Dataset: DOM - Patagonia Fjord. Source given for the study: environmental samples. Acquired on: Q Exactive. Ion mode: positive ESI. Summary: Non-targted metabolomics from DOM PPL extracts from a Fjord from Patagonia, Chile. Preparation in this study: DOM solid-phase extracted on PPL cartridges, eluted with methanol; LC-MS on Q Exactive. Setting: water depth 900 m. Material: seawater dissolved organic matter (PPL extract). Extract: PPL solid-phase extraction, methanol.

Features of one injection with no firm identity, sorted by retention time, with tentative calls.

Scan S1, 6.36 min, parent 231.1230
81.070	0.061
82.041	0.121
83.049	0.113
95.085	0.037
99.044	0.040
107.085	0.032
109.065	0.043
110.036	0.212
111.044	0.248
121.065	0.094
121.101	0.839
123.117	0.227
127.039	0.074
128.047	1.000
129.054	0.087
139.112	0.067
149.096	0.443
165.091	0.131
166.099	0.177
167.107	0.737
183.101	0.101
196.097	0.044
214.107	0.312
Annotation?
Ion formula probably C11H19O5+. (p = 0.82).
Peaks:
183.101 C10H15O3+ loss of CH4O2
167.107 C10H15O2+ loss of CH2O2 + H2O
166.099 C10H14O2+•
165.091 C10H13O2+ loss of CH6O3
149.096 C10H13O+ loss of CH6O4
139.112 C9H15O+ loss of C2H4O4
129.054 C6H9O3+
127.039 C6H7O3+
123.117 C9H15+
121.065 C8H9O+
111.044 C6H7O2+
110.036 C6H6O2+•
109.065 C7H9O+
99.044 C5H7O2+
83.049 C5H7O+
81.070 C6H9+

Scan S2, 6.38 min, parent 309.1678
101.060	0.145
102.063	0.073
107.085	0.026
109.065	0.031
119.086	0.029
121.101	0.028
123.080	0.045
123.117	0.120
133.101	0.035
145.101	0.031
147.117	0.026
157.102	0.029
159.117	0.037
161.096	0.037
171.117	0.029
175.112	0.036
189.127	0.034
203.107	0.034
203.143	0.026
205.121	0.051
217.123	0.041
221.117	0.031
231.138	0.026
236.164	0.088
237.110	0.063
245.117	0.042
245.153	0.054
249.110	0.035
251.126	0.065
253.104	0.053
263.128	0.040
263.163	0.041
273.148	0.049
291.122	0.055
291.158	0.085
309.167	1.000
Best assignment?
Neutral losses: H2O to 291.158, CH2O2 to 263.163, C4H8 to 253.104. Small ions: 171.117 C13H15+, 159.117 C12H15+, 157.102 C12H13+, 147.117 C11H15+, 145.101 C11H13+, 133.101 C10H13+, 123.117 C9H15+, 119.086 C9H11+, 109.065 C7H9O+, 107.085 C8H11+, 101.060 C5H9O2+.

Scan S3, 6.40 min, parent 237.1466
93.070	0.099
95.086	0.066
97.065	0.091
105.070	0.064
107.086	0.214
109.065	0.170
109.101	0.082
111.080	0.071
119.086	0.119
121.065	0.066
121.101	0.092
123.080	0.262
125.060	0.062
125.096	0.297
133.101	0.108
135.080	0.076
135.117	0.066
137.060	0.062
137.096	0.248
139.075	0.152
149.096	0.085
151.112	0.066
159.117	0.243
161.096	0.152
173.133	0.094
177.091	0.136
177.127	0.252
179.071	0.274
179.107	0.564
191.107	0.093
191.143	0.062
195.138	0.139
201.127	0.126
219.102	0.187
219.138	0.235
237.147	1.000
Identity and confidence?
Ion formula probably C12H22NaO3+. This spectrum alone may not be enough to confirm it. (p = 0.74).
Peaks:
237.147 C12H22NaO3+ (precursor)
195.138 C12H19O2+ loss of H3NaO
177.127 C12H17O+ loss of H5NaO2
159.117 C12H15+ loss of H7NaO3
151.112 C10H15O+ loss of C2H7NaO2
149.096 C10H13O+ loss of C2H9NaO2
139.075 C8H11O2+ loss of C4H11NaO
137.096 C9H13O+
135.117 C10H15+
135.080 C9H11O+
133.101 C10H13+
125.096 C8H13O+
125.060 C7H9O2+
121.065 C8H9O+
119.086 C9H11+
111.080 C7H11O+
109.101 C8H13+
109.065 C7H9O+
107.086 C8H11+
105.070 C8H9+
97.065 C6H9O+
95.086 C7H11+
93.070 C7H9+

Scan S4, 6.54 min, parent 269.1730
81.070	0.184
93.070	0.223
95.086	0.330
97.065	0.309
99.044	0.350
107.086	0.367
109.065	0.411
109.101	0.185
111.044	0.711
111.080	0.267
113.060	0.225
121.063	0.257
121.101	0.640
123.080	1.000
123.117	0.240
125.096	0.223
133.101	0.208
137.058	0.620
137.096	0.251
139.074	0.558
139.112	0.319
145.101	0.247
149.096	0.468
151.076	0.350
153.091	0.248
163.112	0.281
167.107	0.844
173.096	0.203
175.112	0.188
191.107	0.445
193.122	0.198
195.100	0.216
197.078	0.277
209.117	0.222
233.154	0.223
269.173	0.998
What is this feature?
Small ions: 167.107 C10H15O2+, 163.112 C11H15O+, 153.091 C9H13O2+, 151.076 C9H11O2+, 149.096 C10H13O+, 139.112 C9H15O+, 137.096 C9H13O+, 133.101 C10H13+, 125.096 C8H13O+, 123.117 C9H15+, 113.060 C6H9O2+, 111.080 C7H11O+, 111.044 C6H7O2+, 109.101 C8H13+, 109.065 C7H9O+, 107.086 C8H11+, 99.044 C5H7O2+, 97.065 C6H9O+, 95.086 C7H11+, 93.070 C7H9+, 81.070 C6H9+. Ranked ion formulas (unconfirmed): C13H26NaO4+ (score 0.10, explains 85%).

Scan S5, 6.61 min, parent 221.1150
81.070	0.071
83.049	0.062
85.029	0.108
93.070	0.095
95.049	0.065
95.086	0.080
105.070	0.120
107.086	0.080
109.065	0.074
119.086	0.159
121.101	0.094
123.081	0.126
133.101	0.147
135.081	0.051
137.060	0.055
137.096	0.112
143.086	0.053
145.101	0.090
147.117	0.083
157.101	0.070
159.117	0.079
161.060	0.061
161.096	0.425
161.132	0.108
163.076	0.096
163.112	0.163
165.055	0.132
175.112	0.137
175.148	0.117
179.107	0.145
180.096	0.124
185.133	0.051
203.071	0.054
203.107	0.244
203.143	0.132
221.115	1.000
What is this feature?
Ion formula probably C11H18NaO3+. This spectrum alone may not be enough to confirm it. (p = 0.78).
Peaks:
221.115 C11H18NaO3+ (precursor)
179.107 C11H15O2+ loss of H3NaO
163.112 C11H15O+ loss of H3NaO2
161.096 C11H13O+ loss of H5NaO2
147.117 C11H15+ loss of H3NaO3
145.101 C11H13+ loss of H5NaO3
143.086 C11H11+ loss of H7NaO3
137.096 C9H13O+ loss of C2H5NaO2
137.060 C8H9O2+ loss of C3H9NaO
135.081 C9H11O+ loss of C2H7NaO2
133.101 C10H13+ loss of CH5NaO3
119.086 C9H11+
109.065 C7H9O+
107.086 C8H11+
105.070 C8H9+
95.086 C7H11+
95.049 C6H7O+
93.070 C7H9+
85.029 C4H5O2+
83.049 C5H7O+
81.070 C6H9+

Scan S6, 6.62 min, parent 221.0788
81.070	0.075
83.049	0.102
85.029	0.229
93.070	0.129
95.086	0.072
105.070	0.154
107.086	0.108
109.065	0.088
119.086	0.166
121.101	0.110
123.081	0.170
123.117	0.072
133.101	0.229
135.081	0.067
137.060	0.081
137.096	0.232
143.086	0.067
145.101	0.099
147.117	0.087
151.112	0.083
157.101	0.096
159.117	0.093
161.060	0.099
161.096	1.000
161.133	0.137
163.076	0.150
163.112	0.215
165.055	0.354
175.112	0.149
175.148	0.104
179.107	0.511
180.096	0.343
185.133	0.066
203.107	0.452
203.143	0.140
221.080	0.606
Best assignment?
Ion C10H14NaO4+, likely [M+Na]+ of C10H14O4; structure open.

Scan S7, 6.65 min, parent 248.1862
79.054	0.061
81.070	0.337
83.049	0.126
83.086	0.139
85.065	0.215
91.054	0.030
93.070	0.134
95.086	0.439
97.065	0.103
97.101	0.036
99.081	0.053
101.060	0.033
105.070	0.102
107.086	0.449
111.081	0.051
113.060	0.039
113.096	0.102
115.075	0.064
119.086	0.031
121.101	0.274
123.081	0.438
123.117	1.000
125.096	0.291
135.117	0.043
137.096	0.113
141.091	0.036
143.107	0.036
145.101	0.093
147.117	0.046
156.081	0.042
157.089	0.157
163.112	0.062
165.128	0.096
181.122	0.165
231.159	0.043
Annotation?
Ion C12H26NO4+, likely [M+NH4]+ of C12H22O4; structure open. (p = 0.85).
Peaks:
231.159 C12H23O4+ loss of NH3
181.122 C11H17O2+ loss of CH9NO2
165.128 C11H17O+ loss of CH9NO3
163.112 C11H15O+ loss of CH11NO3
147.117 C11H15+
145.101 C11H13+
137.096 C9H13O+
135.117 C10H15+
125.096 C8H13O+
123.117 C9H15+
115.075 C6H11O2+
113.096 C7H13O+
111.081 C7H11O+
107.086 C8H11+
105.070 C8H9+
99.081 C6H11O+
97.065 C6H9O+
95.086 C7H11+
93.070 C7H9+
85.065 C5H9O+
83.086 C6H11+
83.049 C5H7O+
81.070 C6H9+
79.054 C6H7+

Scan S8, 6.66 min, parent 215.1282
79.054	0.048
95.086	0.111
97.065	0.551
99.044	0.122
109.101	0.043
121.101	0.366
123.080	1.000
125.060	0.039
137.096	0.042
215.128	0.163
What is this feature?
Ion C11H19O4+, likely [M+H]+ of C11H18O4; structure open. (p = 0.89).
Peaks:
215.128 C11H19O4+ (precursor)
137.096 C9H13O+ loss of C2H6O3
109.101 C8H13+
99.044 C5H7O2+
97.065 C6H9O+
95.086 C7H11+
79.054 C6H7+
